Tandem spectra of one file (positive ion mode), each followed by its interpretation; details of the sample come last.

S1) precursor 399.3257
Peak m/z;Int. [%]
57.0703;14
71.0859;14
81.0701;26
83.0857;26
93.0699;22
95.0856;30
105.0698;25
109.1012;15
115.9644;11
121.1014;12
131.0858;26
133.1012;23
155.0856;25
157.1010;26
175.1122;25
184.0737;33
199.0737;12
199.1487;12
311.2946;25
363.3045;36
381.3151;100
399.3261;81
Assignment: Precursor loses H2O to 381.3151, 2 H2O to 363.3045. Low-mass fragments fit 157.1010 C12H13+, 155.0856 C12H11+, 133.1012 C10H13+, 131.0858 C10H11+, 121.1014 C9H13+, 109.1012 C8H13+, 105.0698 C8H9+, 95.0856 C7H11+, 93.0699 C7H9+, 83.0857 C6H11+, 81.0701 C6H9+, 71.0859 C5H11+, 57.0703 C4H9+. Observed at 457 s.

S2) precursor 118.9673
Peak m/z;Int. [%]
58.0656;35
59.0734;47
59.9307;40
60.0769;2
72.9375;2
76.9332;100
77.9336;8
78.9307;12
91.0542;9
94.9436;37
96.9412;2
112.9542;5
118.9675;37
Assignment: Reads as inorganic or metal-containing ion. Estimated probability 0.80. Observed at 441 s.

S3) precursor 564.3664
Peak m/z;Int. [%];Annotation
62.0044;5;
71.0496;48;C4H7O+
86.0259;5;
99.0440;48;C5H7O2+
108.0816;6;C7H10N+
119.1548;5;
129.0549;9;C6H9O3+
165.0518;5;
173.0808;100;C8H13O4+
190.8394;6;
241.1596;6;C17H21O+
294.3157;10;C20H40N+
392.2918;30;C20H43NO4P+ (C8H12O4 lost)
432.6567;6;
Assignment: Best ion formula, uncertain: C28H55NO8P+. Observed at 442 s.

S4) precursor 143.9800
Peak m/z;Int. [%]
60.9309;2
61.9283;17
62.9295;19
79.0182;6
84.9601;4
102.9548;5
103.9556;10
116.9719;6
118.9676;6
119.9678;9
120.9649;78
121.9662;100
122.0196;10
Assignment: Reads as inorganic or metal-containing ion. Estimated probability 0.80. Observed at 445 s.

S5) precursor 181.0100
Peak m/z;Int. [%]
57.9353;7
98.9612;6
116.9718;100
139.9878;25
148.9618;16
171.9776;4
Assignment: Reads as inorganic or metal-containing ion. Estimated probability 0.80. Observed at 453 s.

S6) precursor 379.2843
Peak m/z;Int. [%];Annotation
67.0546;27;C5H7+
81.0700;37;C6H9+
91.0544;20;C7H7+
93.0700;30;C7H9+
95.0856;30;C7H11+
105.0699;27;C8H9+
107.0857;20;C8H11+
119.0856;38;C9H11+
121.1011;46;C9H13+
131.0853;22;C10H11+
133.1011;50;C10H13+
147.1167;24;C11H15+
161.1322;20;C12H17+
171.1171;27;C13H15+
175.1481;24;C13H19+
185.1325;25;C14H17+ (C9H22O4 lost)
189.1638;26;C14H21+ (C9H18O4 lost)
203.1794;51;C15H23+ (C8H16O4 lost)
245.2269;29;C18H29+ (C5H10O4 lost)
269.2258;53;C20H29+ (C3H10O4 lost)
287.2368;100;C20H31O+ (C3H8O3 lost)
379.2847;67;precursor
Assignment: C23H39O4+; most likely C23H38O4 as [M+H]+. No structure assigned. Estimated probability 0.99. Observed at 440 s.

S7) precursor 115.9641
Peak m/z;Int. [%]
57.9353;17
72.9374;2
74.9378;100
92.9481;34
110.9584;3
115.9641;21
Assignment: Reads as inorganic or metal-containing ion. Estimated probability 0.80. Observed at 441 s.

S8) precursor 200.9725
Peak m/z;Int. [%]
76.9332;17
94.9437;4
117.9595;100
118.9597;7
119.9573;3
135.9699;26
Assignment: Reads as inorganic or metal-containing ion. Estimated probability 0.80. Observed at 459 s.

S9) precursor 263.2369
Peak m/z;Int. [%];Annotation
67.0546;56;C5H7+ (C13H24O lost)
69.0705;19;C5H9+ (C13H22O lost)
79.0547;13;C6H7+ (C12H24O lost)
81.0701;86;C6H9+ (C12H22O lost)
83.0857;20;C6H11+ (C12H20O lost)
93.0699;22;C7H9+ (C11H22O lost)
95.0855;90;C7H11+ (C11H20O lost)
107.0859;17;C8H11+ (C10H20O lost)
109.1013;53;C8H13+ (C10H18O lost)
119.0862;16;C9H11+ (C9H20O lost)
121.1012;22;C9H13+ (C9H18O lost)
123.1167;26;C9H15+ (C9H16O lost)
133.1010;23;C10H13+ (C8H18O lost)
135.1174;15;C10H15+ (C8H16O lost)
147.1174;17;C11H15+ (C7H16O lost)
149.1329;17;C11H17+ (C7H14O lost)
161.1330;16;C12H17+ (C6H14O lost)
163.1488;12;C12H19+ (C6H12O lost)
165.1647;15;C12H21+ (C6H10O lost)
175.1487;13;C13H19+ (C5H12O lost)
245.2259;43;C18H29+ (H2O lost)
263.2367;100;precursor
Assignment: The ion is C18H31O+. Estimated probability 1.00. Observed at 439 s.

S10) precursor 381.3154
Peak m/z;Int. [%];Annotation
69.0703;7;C5H9+
71.0860;6;C5H11+
81.0700;8;C6H9+
83.0854;8;C6H11+
95.0857;10;C7H11+
105.0702;7;C8H9+
109.1011;7;C8H13+
133.1007;6;C10H13+
145.1013;6;C11H13+
155.0857;6;C12H11+
157.1015;19;C12H13+
159.1172;7;C12H15+
173.0959;17;C12H13O+
175.1120;21;C12H15O+
183.1173;8;C14H15+ (C13H26O lost)
185.1324;6;C14H17+ (C13H24O lost)
209.1321;17;C16H17+ (C11H24O lost)
215.1428;17;C15H19O+ (C12H22 lost)
227.1440;7;C16H19O+ (C11H22 lost)
251.1824;6;
363.3047;35;C27H39+ (H2O lost)
381.3146;100;precursor
Assignment: The ion is C27H41O+. A better scan would help confirm this. Estimated probability 0.90. Observed at 455 s.

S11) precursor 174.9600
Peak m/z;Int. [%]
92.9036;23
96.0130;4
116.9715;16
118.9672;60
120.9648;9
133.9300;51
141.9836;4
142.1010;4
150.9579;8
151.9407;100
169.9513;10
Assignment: Reads as inorganic or metal-containing ion. Estimated probability 0.80. Observed at 459 s.

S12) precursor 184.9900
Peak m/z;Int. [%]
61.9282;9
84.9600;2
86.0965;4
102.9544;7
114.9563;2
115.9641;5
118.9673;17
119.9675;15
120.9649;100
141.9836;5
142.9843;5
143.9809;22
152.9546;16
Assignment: Reads as inorganic or metal-containing ion. Estimated probability 0.80. Observed at 449 s.

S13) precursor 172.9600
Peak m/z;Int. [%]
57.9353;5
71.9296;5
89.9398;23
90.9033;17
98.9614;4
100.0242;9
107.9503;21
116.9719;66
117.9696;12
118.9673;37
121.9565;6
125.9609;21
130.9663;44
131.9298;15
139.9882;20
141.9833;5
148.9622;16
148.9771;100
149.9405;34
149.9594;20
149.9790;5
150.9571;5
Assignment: Reads as inorganic or metal-containing ion. Estimated probability 0.80. Observed at 459 s.

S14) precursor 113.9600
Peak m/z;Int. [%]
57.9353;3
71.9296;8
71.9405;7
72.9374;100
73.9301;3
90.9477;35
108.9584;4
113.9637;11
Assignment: Reads as inorganic or metal-containing ion. Estimated probability 0.80. Observed at 442 s.

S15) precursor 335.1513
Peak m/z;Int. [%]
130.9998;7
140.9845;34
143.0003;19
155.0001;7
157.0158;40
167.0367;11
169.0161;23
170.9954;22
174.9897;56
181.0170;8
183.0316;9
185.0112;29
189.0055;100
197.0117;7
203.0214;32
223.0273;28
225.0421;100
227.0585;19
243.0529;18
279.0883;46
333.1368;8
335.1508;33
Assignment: Likely nickel adduct ion: NiC16H27N3O+. A better scan would help confirm this. Estimated probability 0.67. Observed at 450 s.

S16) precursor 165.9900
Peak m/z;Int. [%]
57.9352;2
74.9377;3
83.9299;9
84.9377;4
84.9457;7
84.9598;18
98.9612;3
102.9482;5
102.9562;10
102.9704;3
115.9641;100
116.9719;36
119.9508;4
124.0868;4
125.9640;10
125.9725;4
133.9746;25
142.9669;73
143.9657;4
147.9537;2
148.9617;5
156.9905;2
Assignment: Reads as inorganic or metal-containing ion. Estimated probability 0.80. Observed at 454 s.

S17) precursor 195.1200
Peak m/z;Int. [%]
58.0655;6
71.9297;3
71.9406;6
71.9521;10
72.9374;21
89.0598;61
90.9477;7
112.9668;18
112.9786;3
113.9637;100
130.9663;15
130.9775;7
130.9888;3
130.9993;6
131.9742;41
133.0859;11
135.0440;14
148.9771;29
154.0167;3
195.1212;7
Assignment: Not annotated. Observed at 446 s.

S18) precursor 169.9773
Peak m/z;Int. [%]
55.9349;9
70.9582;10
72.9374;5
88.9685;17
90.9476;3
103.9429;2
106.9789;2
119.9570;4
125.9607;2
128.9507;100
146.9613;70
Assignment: Reads as inorganic or metal-containing ion. Estimated probability 0.80. Observed at 442 s.

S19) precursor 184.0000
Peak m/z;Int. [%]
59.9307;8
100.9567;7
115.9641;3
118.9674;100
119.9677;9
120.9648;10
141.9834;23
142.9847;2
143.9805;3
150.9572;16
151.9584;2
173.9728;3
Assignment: Reads as inorganic or metal-containing ion. Estimated probability 0.80. Observed at 446 s.

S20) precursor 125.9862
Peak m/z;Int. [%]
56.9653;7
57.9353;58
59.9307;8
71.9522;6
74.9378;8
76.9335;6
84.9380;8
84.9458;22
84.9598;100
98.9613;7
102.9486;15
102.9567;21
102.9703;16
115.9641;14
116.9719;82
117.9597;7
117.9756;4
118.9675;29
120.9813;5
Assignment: Reads as inorganic or metal-containing ion. Estimated probability 0.80. Observed at 450 s.

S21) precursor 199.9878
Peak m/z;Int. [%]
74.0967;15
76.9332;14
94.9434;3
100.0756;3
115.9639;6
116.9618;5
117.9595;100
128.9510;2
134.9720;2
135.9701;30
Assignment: Reads as inorganic or metal-containing ion. Estimated probability 0.80. Observed at 450 s.

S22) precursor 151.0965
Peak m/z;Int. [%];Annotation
67.0545;3;
68.9629;3;
81.0699;4;
86.9728;4;
88.0044;13;
89.0598;100;C4H9O2+ (piece *CCOCCO)
95.0856;7;
106.0469;3;
109.1008;4;
118.9673;3;
133.0856;3;
146.9741;5;
Assignment: [M+H]+ of C6H14O4, probably Triethylene glycol, OCCOCCOCCO. Likely class: Organooxygen compounds. Estimated probability 0.82. Observed at 447 s.
Chance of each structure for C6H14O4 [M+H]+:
  Triethylene glycol, OCCOCCOCCO (82%)
  none of these (18%)

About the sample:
Organism or sample type: Mus musculus
Instrument: Q Exactive
Preparation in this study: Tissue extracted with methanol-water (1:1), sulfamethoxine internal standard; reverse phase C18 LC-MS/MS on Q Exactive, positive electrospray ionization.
Sex: female
Extract: methanol-water (1:1)
Material: bladder
Method: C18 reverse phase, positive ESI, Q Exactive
Study: ABX 3D Mouse Plates 17-21
Accession: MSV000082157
